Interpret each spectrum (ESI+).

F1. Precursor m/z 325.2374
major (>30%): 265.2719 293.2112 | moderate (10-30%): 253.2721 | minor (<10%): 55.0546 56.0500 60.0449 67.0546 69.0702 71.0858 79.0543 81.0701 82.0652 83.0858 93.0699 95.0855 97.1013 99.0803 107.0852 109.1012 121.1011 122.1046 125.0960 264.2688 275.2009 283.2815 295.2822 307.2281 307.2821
Ion formula C19H33O4+; adduct and structure open. A better scan would help confirm this. Some main peaks are unassigned, so the spectrum may be mixed. Retention 412 s.

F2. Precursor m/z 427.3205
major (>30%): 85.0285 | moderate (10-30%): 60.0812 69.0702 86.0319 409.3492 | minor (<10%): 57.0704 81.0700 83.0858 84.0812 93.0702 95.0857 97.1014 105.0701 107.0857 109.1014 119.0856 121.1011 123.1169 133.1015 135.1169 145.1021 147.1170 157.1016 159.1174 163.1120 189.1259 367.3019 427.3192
Ion formula probably C28H43O3+. (p = 0.87). Retention 426 s.
Assigned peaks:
- 69.0702: C5H9+
- 81.0700: C6H9+
- 83.0858: C6H11+
- 85.0285: C4H5O2+
- 95.0857: C7H11+
- 97.1014: C7H13+
- 109.1014: C8H13+
- 133.1015: C10H13+
- 427.3192: C28H43O3+ precursor

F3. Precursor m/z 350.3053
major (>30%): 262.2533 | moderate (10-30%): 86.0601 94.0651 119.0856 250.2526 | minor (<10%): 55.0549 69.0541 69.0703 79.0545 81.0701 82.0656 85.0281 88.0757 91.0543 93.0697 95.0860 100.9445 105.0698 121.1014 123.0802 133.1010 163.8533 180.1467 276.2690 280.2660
Probably Cer 22:2;O2, C22H41NO3, as [M+H-H2O]+. (p = 0.78). Retention 425 s.
Assigned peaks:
- 55.0549: C4H7+
- 69.0703: C5H9+
- 79.0545: C6H7+
- 81.0701: C6H9+
- 86.0601: C4H8NO+
- 88.0757: C4H10NO+
- 91.0543: C7H7+
- 93.0697: C7H9+
- 94.0651: C6H8N+
- 95.0860: C7H11+
- 105.0698: C8H9+
- 119.0856: C9H11+
- 123.0802: C8H11O+
- 133.1010: C10H13+
- 250.2526: C17H32N+
- 262.2533: C18H32N+ (loss of C4H8O2)
- 276.2690: C19H34N+ (loss of C3H6O2)

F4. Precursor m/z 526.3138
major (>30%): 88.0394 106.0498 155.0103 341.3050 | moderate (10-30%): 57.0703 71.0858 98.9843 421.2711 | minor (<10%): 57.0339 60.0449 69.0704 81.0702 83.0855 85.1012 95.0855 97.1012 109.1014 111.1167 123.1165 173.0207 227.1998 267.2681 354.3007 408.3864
Tentatively the lipid LPS 18:0 (C24H48NO9P, [M+H]+). (p = 0.70). Retention 406 s.
Assigned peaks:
- 57.0703: C4H9+
- 60.0449: C2H6NO+
- 71.0858: C5H11+
- 81.0702: C6H9+
- 83.0855: C6H11+
- 85.1012: C6H13+
- 88.0394: C3H6NO2+
- 95.0855: C7H11+
- 97.1012: C7H13+
- 98.9843: H4O4P+
- 106.0498: C3H8NO3+
- 109.1014: C8H13+
- 155.0103: C3H8O5P+
- 173.0207: C3H10O6P+
- 227.1998: C14H27O2+
- 341.3050: C21H41O3+
- 354.3007: C21H40NO3+
- 421.2711: C21H42O6P+

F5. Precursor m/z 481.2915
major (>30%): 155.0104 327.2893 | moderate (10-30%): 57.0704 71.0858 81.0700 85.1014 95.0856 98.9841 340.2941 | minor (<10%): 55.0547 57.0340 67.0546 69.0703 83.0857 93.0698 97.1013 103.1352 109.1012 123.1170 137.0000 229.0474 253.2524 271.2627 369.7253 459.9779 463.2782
Ion formula probably C23H46O8P+. Class: Glycerophospholipids. (p = 0.79). Retention 404 s.
Assigned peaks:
- 55.0547: C4H7+
- 57.0340: C3H5O+
- 57.0704: C4H9+
- 67.0546: C5H7+
- 71.0858: C5H11+
- 81.0700: C6H9+
- 83.0857: C6H11+
- 85.1014: C6H13+
- 95.0856: C7H11+
- 97.1013: C7H13+
- 98.9841: H4O4P+
- 109.1012: C8H13+
- 137.0000: C3H6O4P+
- 155.0104: C3H8O5P+
- 253.2524: C17H33O+
- 327.2893: C20H39O3+

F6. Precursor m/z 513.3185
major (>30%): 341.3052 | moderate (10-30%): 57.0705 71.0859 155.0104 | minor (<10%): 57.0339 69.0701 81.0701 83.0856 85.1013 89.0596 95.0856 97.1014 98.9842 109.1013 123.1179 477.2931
Probably LPG 18:0, C24H49O9P, as [M+H]+. (p = 0.71). Retention 429 s.
Assigned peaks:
- 57.0705: C4H9+
- 71.0859: C5H11+
- 81.0701: C6H9+
- 85.1013: C6H13+
- 95.0856: C7H11+
- 98.9842: H4O4P+
- 155.0104: C3H8O5P+
- 341.3052: C21H41O3+

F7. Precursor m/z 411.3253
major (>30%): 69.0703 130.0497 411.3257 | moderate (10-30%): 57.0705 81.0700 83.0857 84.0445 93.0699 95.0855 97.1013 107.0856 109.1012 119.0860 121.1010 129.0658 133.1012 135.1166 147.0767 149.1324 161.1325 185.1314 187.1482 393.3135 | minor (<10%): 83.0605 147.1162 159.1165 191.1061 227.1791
Ion formula C28H43O2+; adduct and structure open. A better scan would help confirm this. (p = 0.98). Retention 415 s.
Assigned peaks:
- 57.0705: C4H9+
- 69.0703: C5H9+
- 81.0700: C6H9+
- 83.0857: C6H11+
- 93.0699: C7H9+
- 95.0855: C7H11+
- 97.1013: C7H13+
- 107.0856: C8H11+
- 109.1012: C8H13+
- 119.0860: C9H11+
- 133.1012: C10H13+
- 135.1166: C10H15+
- 147.1162: C11H15+
- 149.1324: C11H17+
- 159.1165: C12H15+
- 161.1325: C12H17+
- 187.1482: C14H19+
- 191.1061: C12H15O2+
- 227.1791: C17H23+
- 411.3257: C28H43O2+ precursor

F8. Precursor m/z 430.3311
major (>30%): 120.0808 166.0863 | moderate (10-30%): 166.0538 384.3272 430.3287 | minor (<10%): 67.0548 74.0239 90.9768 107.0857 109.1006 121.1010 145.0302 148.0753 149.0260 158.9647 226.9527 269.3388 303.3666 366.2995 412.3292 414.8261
Tentatively the lipid FA 18:1 amide of phenylalanine (C27H43NO3, [M+H]+). (p = 0.53). Retention 428 s.
Assigned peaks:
- 74.0239: C2H4NO2+
- 120.0808: C8H10N+
- 148.0753: C9H10NO+
- 166.0863: C9H12NO2+
- 366.2995: C22H40NO3+ (loss of C5H4)
- 384.3272: C26H42NO+ (loss of CH2O2)
- 430.3287: C27H44NO3+ precursor

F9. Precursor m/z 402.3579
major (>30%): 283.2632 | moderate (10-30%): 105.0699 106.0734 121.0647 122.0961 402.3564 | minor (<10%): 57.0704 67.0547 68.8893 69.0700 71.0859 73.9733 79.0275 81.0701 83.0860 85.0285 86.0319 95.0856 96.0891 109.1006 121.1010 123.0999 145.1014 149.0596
Ion formula probably C23H48NO4+. (p = 0.56). Retention 409 s.
Assigned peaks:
- 71.0859: C5H11+
- 85.0285: C4H5O2+
- 105.0699: C8H9+
- 121.0647: C8H9O+
- 122.0961: C8H12N+
- 283.2632: C18H35O2+
- 402.3564: C23H48NO4+ precursor

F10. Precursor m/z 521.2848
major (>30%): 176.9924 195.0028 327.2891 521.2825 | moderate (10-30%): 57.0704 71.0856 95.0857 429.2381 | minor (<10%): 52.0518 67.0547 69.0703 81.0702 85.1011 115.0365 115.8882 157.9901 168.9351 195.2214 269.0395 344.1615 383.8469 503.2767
Tentatively the lipid LPG 17:0 (C23H47O9P, [M+Na]+). Another ion of the same compound would help confirm this. (p = 0.57). Retention 404 s.
Assigned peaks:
- 57.0704: C4H9+
- 67.0547: C5H7+
- 69.0703: C5H9+
- 71.0856: C5H11+
- 81.0702: C6H9+
- 85.1011: C6H13+
- 95.0857: C7H11+
- 115.0365: C3H8NaO3+
- 176.9924: C3H7NaO5P+
- 195.0028: C3H9NaO6P+
- 327.2891: C20H39O3+
- 429.2381: C20H39NaO6P+ (loss of C3H8O3)
- 521.2825: C23H47NaO9P+ precursor

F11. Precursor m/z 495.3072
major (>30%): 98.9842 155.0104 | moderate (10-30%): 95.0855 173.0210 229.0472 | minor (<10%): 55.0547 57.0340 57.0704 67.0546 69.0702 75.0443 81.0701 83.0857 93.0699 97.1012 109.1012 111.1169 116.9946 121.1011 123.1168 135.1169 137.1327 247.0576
C24H48O8P+; most likely C24H47O8P as [M+H]+. No structure assigned. Class: Glycerophospholipids. (p = 0.99). Retention 403 s.
Assigned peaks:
- 67.0546: C5H7+
- 81.0701: C6H9+
- 83.0857: C6H11+
- 95.0855: C7H11+
- 97.1012: C7H13+
- 98.9842: H4O4P+
- 109.1012: C8H13+
- 155.0104: C3H8O5P+
- 173.0210: C3H10O6P+
- 229.0472: C6H14O7P+

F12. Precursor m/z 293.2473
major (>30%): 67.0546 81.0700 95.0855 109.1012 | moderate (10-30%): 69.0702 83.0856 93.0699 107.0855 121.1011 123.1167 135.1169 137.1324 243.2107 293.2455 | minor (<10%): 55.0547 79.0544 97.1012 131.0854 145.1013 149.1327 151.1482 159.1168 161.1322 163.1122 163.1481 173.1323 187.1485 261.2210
Tentatively the lipid FA 18:3 methyl ester (C19H32O2, [M+H]+). (p = 0.59). Retention 424 s.
Assigned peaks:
- 55.0547: C4H7+
- 67.0546: C5H7+
- 69.0702: C5H9+
- 79.0544: C6H7+
- 81.0700: C6H9+
- 83.0856: C6H11+
- 93.0699: C7H9+
- 95.0855: C7H11+
- 97.1012: C7H13+
- 107.0855: C8H11+
- 109.1012: C8H13+
- 123.1167: C9H15+
- 131.0854: C10H11+
- 135.1169: C10H15+
- 137.1324: C10H17+
- 145.1013: C11H13+
- 149.1327: C11H17+
- 151.1482: C11H19+
- 159.1168: C12H15+
- 161.1322: C12H17+
- 163.1122: C11H15O+
- 163.1481: C12H19+
- 243.2107: C18H27+ (loss of CH6O2)
- 261.2210: C18H29O+ (loss of CH4O)
- 293.2455: C19H33O2+ precursor

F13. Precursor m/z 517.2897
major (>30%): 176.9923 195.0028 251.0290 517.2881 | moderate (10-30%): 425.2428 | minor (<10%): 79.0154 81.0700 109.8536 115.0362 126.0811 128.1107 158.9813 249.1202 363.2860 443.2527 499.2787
Tentatively the lipid LPG O-18:2 (C24H47O8P, [M+Na]+). (p = 0.66). Retention 405 s.
Assigned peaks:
- 176.9923: C3H7NaO5P+
- 195.0028: C3H9NaO6P+
- 251.0290: C6H13NaO7P+
- 363.2860: C21H40NaO3+
- 425.2428: C21H39NaO5P+ (loss of C3H8O3)
- 443.2527: C21H41NaO6P+ (loss of C3H6O2)
- 517.2881: C24H47NaO8P+ precursor

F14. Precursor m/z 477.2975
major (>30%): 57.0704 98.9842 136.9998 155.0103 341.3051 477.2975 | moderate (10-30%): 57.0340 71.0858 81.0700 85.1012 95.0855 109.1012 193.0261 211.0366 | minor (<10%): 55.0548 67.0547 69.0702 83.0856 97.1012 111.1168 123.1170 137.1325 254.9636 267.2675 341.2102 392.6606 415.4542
Ion formula probably C24H46O7P+. Another ion of the same compound would help confirm this. (p = 0.72). Retention 428 s.
Assigned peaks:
- 55.0548: C4H7+
- 57.0340: C3H5O+
- 57.0704: C4H9+
- 67.0547: C5H7+
- 69.0702: C5H9+
- 71.0858: C5H11+
- 81.0700: C6H9+
- 83.0856: C6H11+
- 85.1012: C6H13+
- 95.0855: C7H11+
- 97.1012: C7H13+
- 98.9842: H4O4P+
- 109.1012: C8H13+
- 123.1170: C9H15+
- 136.9998: C3H6O4P+
- 155.0103: C3H8O5P+
- 193.0261: C6H10O5P+
- 211.0366: C6H12O6P+
- 341.3051: C21H41O3+
- 477.2975: C24H46O7P+ precursor

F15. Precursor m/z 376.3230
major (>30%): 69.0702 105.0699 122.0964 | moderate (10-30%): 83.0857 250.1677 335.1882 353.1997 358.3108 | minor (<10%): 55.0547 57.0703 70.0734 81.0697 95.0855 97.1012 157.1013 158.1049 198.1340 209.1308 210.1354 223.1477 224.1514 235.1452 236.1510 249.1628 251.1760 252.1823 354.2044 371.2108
Low-mass fragments fit 122.0964 C8H12N+, 105.0699 C8H9+, 83.0857 C6H11+, 69.0702 C5H9+, 57.0703 C4H9+. No formula scored well. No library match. Retention 414 s.

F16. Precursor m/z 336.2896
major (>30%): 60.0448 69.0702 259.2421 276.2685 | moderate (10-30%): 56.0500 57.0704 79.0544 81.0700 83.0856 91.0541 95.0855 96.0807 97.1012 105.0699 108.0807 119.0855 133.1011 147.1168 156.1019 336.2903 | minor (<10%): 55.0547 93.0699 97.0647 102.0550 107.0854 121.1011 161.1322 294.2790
Ion formula C21H38NO2+; adduct and structure open. (p = 1.00). Retention 406 s.
Possible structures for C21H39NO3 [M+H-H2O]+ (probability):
- CCCCCCCCCCCCCC1=C(C(O)C(CO)NC(C)=O)C1 (13%)
- something else (87%)
Assigned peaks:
- 55.0547: C4H7+
- 56.0500: C3H6N+
- 57.0704: C4H9+
- 60.0448: C2H6NO+
- 69.0702: C5H9+
- 79.0544: C6H7+
- 81.0700: C6H9+
- 83.0856: C6H11+
- 91.0541: C7H7+
- 93.0699: C7H9+
- 95.0855: C7H11+
- 96.0807: C6H10N+
- 97.0647: C6H9O+
- 97.1012: C7H13+
- 102.0550: C4H8NO2+
- 105.0699: C8H9+
- 107.0854: C8H11+
- 108.0807: C7H10N+
- 119.0855: C9H11+
- 133.1011: C10H13+
- 147.1168: C11H15+
- 156.1019: C8H14NO2+
- 161.1322: C12H17+
- 259.2421: C19H31+ (loss of C2H7NO2)
- 276.2685: C19H34N+ (loss of C2H4O2)
- 294.2790: C19H36NO+ (loss of C2H2O)
- 336.2903: C21H38NO2+ precursor

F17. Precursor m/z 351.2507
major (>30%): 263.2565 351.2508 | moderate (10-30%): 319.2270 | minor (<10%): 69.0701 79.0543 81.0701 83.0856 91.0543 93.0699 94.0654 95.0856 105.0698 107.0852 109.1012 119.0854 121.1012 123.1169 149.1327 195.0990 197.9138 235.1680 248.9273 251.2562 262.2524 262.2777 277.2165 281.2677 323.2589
Ion formula C19H36NaO4+; adduct and structure open. Another ion of the same compound would help confirm this. Retention 418 s.

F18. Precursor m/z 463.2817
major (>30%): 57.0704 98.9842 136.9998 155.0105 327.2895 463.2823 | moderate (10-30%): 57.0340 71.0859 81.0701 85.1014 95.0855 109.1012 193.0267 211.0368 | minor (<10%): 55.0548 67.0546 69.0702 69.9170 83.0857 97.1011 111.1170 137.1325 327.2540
Candidate ion formulas, none certain: C23H44O7P+ (100% of fragment height). Top candidate: [M+H]+ of C23H43O7P. Under C23H44O7P+: fragments: 327.2895 C20H39O3+, 327.2540 C19H35O4+, 211.0368 C6H12O6P+, 193.0267 C6H10O5P+, 155.0105 C3H8O5P+, 136.9998 C3H6O4P+, 109.1012 C8H13+, 98.9842 H4O4P+, 97.1011 C7H13+, 95.0855 C7H11+, 85.1014 C6H13+, 83.0857 C6H11+, 81.0701 C6H9+, 71.0859 C5H11+, 69.0702 C5H9+, 67.0546 C5H7+, 57.0704 C4H9+, 57.0340 C3H5O+, 55.0548 C4H7+. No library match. Retention 403 s.

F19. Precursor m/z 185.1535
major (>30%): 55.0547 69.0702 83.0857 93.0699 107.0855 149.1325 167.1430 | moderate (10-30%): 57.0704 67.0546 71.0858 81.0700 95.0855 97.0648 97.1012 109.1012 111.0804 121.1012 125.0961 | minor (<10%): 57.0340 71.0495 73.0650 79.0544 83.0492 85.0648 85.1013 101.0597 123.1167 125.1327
[M+H]+ of C11H20O2; probably delta-Undecalactone, CCCCCCC1CCCC(=O)O1 or a near isomer. (p = 0.80). Retention 422 s.
Possible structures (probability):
- delta-Undecalactone, CCCCCCC1CCCC(=O)O1 as [M+H]+ (25%)
- 11-hydroxyundecanoic acid, O=C(O)CCCCCCCCCCO as [M+H-H2O]+ (6%)
- CCCCCCC1(C)CCC(=O)O1 as [M+H]+ (4%)
- something else (65%)
Assigned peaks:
- 55.0547: C4H7+
- 57.0340: C3H5O+
- 57.0704: C4H9+
- 67.0546: C5H7+
- 69.0702: C5H9+
- 71.0495: C4H7O+
- 71.0858: C5H11+
- 79.0544: C6H7+
- 81.0700: C6H9+
- 83.0492: C5H7O+
- 83.0857: C6H11+
- 85.0648: C5H9O+
- 93.0699: C7H9+ (loss of C4H12O2)
- 95.0855: C7H11+ (loss of C4H10O2)
- 97.0648: C6H9O+ (loss of C5H12O)
- 97.1012: C7H13+ (loss of C4H8O2)
- 107.0855: C8H11+ (loss of C3H10O2)
- 109.1012: C8H13+ (loss of C3H8O2)
- 111.0804: C7H11O+ (loss of C4H10O)
- 123.1167: C9H15+ (loss of C2H6O2)
- 125.0961: C8H13O+ (loss of C3H8O)
- 125.1327: C9H17+ (loss of C2H4O2)
- 149.1325: C11H17+ (loss of 2 H2O)
- 167.1430: C11H19O+ (loss of H2O)

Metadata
Source given for the study: environmental samples
Instrument: Q Exactive
Sample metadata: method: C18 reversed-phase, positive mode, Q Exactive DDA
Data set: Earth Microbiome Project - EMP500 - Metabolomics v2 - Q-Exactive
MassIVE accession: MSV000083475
